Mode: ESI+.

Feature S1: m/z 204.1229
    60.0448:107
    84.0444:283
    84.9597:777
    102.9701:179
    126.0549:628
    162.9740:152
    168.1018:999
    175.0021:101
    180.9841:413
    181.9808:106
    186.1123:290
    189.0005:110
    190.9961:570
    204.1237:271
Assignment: Composition C9H18NO4+; not identified further. A better scan would help confirm this. It comes off at 20 s.

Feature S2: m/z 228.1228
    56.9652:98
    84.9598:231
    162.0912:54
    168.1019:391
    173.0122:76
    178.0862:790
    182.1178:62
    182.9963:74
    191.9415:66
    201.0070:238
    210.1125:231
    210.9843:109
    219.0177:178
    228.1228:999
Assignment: Likely formula C11H17NO4 ([M+H]+, ion C11H18NO4+). It comes off at 21 s.
Peak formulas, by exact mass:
  228.1228: C11H18NO4+ precursor
  210.1125: C11H16NO3+
  182.1178: C10H16NO2+
  178.0862: C10H12NO2+
  168.1019: C9H14NO2+
  162.0912: C10H12NO+

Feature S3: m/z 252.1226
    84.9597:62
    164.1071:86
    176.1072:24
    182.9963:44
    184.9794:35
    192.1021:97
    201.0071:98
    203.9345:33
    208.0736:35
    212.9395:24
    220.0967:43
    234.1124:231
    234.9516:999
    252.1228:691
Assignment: Tentative composition C13H18NO4+. Some main peaks are unassigned, so the spectrum may be mixed. It comes off at 23 s.

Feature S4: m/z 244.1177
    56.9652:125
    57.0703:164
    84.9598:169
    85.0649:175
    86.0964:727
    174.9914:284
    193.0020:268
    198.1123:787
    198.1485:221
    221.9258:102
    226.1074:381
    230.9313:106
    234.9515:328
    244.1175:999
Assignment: Tentative composition C11H18NO5+. It comes off at 23 s.
Peak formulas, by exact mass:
  244.1175: C11H18NO5+ precursor
  226.1074: C11H16NO4+
  198.1123: C10H16NO3+
  86.0964: C5H12N+
  85.0649: C5H9O+
  57.0703: C4H9+

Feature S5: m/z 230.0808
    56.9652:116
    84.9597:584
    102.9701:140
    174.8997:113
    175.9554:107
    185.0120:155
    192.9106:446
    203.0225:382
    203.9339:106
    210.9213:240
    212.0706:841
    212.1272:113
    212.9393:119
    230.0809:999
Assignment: Tentative composition C13H12NO3+. The call may need more than this one scan. Some main peaks are unassigned, so the spectrum may be mixed. It comes off at 24 s.

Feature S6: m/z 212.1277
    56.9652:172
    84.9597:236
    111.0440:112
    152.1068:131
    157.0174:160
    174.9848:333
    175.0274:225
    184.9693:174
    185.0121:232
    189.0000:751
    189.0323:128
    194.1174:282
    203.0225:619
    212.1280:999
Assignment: Tentative composition C11H18NO3+. Some main peaks are unassigned, so the spectrum may be mixed. It comes off at 26 s.

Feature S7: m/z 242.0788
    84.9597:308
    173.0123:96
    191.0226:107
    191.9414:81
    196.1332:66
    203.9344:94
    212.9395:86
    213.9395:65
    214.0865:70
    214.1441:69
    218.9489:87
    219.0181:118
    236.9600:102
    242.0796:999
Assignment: No confident formula. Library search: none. It comes off at 29 s.

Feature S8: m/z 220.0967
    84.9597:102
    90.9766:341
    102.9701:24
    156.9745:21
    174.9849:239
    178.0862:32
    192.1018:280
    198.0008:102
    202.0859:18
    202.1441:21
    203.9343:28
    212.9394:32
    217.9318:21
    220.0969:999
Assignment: Composition C12H14NO3+; not identified further. Another ion of the same compound would help confirm this. It comes off at 30 s.

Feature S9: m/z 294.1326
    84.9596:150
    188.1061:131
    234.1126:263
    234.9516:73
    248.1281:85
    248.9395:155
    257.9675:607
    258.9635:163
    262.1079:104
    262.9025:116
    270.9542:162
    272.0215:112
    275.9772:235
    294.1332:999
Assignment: Tentative composition C15H20NO5+. A better scan would help confirm this. Some main peaks are unassigned, so the spectrum may be mixed. It comes off at 32 s.

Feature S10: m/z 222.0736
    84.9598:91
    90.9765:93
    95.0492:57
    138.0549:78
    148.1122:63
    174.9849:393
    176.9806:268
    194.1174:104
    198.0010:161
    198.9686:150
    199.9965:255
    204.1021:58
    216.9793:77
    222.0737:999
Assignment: Composition C9H13NNaO4+; not identified further. Another ion of the same compound would help confirm this. Some main peaks are unassigned, so the spectrum may be mixed. It comes off at 33 s.

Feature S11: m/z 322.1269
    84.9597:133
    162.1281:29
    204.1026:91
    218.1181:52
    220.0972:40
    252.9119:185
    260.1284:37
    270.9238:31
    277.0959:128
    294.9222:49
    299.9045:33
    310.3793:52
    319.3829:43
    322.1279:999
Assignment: Fragments with one fitting formula: 162.1281 C11H16N+. No confident formula. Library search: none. It comes off at 35 s.

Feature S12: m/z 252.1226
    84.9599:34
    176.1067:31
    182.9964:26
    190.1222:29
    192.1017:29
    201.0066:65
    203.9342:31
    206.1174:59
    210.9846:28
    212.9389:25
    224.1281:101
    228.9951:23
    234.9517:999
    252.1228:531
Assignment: Tentative composition C13H18NO4+. Some main peaks are unassigned, so the spectrum may be mixed. It comes off at 60 s.

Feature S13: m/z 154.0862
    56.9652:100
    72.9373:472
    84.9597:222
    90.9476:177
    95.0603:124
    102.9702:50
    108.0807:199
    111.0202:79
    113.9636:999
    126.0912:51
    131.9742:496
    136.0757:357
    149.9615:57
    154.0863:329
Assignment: Composition C8H12NO2+; not identified further. A better scan would help confirm this. Some main peaks are unassigned, so the spectrum may be mixed. It comes off at 63 s.

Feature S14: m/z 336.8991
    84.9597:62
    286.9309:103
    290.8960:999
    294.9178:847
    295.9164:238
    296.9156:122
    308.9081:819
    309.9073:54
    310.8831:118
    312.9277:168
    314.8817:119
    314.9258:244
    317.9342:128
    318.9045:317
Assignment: Reads as inorganic or metal-containing ion. It comes off at 63 s.

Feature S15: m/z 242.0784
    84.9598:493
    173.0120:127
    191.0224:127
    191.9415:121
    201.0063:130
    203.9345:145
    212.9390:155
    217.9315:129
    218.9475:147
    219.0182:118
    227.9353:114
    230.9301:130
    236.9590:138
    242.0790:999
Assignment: Tentative composition C12H13NNaO3+. Another ion of the same compound would help confirm this. Some main peaks are unassigned, so the spectrum may be mixed. It comes off at 64 s.

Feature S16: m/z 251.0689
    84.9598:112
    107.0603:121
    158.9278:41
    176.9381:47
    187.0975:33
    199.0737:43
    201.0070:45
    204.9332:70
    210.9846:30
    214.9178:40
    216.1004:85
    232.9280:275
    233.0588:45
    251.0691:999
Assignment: Tentative composition C16H11O3+. The call may need more than this one scan. It comes off at 74 s.

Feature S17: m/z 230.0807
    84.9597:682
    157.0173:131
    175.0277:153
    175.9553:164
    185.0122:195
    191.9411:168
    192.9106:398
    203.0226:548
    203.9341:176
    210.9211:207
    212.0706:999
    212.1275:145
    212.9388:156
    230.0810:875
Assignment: Tentative composition C13H12NO3+. Another ion of the same compound would help confirm this. Some main peaks are unassigned, so the spectrum may be mixed. It comes off at 76 s.

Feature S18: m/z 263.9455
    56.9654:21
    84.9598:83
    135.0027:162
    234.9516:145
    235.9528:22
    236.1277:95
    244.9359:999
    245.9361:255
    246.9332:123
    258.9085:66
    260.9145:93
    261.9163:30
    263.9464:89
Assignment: Reads as inorganic or metal-containing ion. It comes off at 89 s.

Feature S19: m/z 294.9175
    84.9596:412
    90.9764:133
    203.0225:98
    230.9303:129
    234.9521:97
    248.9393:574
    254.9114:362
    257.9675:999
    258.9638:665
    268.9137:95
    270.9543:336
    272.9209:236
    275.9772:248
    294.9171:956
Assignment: Reads as inorganic or metal-containing ion. It comes off at 102 s.

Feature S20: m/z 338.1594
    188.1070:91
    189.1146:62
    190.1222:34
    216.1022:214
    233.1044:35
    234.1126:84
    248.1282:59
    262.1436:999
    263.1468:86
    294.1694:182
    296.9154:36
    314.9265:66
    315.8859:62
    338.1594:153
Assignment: Tentative composition C17H24NO6+. It comes off at 116 s.
Peak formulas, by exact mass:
  338.1594: C17H24NO6+ precursor
  294.1694: C16H24NO4+
  262.1436: C15H20NO3+
  248.1282: C14H18NO3+
  234.1126: C13H16NO3+
  216.1022: C13H14NO2+
  188.1070: C12H14NO+

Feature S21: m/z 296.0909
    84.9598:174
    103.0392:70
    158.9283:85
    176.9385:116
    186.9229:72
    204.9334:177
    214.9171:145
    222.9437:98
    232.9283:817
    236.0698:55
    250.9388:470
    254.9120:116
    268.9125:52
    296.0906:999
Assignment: Reads as inorganic or metal-containing ion. It comes off at 122 s.

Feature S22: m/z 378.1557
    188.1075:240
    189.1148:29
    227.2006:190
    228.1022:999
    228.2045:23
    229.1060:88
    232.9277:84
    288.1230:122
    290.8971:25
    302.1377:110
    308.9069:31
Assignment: Tentative formulas, best first: C19H24NO7+ 0.25. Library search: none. It comes off at 122 s.

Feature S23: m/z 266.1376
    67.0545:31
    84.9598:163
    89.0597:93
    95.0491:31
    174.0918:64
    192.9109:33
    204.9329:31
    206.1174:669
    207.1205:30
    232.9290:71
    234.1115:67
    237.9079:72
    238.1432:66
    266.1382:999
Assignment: Tentative composition C14H20NO4+. It comes off at 126 s.
Peak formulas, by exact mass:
  266.1382: C14H20NO4+ precursor
  238.1432: C13H20NO3+
  234.1115: C13H16NO3+
  206.1174: C12H16NO2+
  174.0918: C11H12NO+
  95.0491: C6H7O+
  67.0545: C5H7+

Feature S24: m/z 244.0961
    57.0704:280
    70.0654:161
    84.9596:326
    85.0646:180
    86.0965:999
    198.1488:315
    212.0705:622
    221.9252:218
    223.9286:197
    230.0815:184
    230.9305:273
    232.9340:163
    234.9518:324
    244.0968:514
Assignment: Tentative composition C14H14NO3+. A better scan would help confirm this. It comes off at 135 s.

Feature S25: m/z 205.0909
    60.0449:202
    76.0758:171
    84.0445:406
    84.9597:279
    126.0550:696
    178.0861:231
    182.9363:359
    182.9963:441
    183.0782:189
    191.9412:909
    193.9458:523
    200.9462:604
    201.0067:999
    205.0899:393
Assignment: No confident formula. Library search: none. It comes off at 137 s.

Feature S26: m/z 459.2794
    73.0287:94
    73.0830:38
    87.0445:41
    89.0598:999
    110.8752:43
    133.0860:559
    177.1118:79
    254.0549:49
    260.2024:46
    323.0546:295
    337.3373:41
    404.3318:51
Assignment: Likely decaethylene glycol, OCCOCCOCCOCCOCCOCCOCCOCCOCCOCCO (C20H42O11, [M+H]+). Likely class: Organooxygen compounds. It comes off at 137 s.
Peak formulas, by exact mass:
  177.1118: C8H17O4+
  133.0860: C6H13O3+
  89.0598: C4H9O2+
  87.0445: C4H7O2+
  73.0287: C3H5O2+
Chance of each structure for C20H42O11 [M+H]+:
  decaethylene glycol, OCCOCCOCCOCCOCCOCCOCCOCCOCCOCCO (0.89)
  something else (0.11)

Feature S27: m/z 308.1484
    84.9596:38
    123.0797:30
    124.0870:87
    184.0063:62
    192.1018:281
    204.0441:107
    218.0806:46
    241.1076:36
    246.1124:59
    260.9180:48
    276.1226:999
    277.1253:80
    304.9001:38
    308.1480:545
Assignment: Likely formula C16H21NO5 ([M+H]+, ion C16H22NO5+). It comes off at 141 s.
Peak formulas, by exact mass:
  308.1480: C16H22NO5+ precursor
  276.1226: C15H18NO4+
  246.1124: C14H16NO3+
  218.0806: C12H12NO3+
  192.1018: C11H14NO2+

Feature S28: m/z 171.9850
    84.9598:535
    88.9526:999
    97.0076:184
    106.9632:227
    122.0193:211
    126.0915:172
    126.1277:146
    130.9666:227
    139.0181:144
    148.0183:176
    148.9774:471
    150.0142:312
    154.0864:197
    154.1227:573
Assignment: No confident formula. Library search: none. It comes off at 146 s.

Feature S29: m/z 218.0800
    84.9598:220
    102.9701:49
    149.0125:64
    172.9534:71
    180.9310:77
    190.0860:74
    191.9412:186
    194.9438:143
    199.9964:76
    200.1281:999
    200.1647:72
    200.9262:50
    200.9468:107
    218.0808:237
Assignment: Tentative composition C12H12NO3+. A better scan would help confirm this. It comes off at 153 s.

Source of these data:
MS platform: Q Exactive
Study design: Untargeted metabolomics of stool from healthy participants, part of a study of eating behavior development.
Method: C18 RP-UHPLC, Q Exactive, positive mode
Run type: standard
Dataset: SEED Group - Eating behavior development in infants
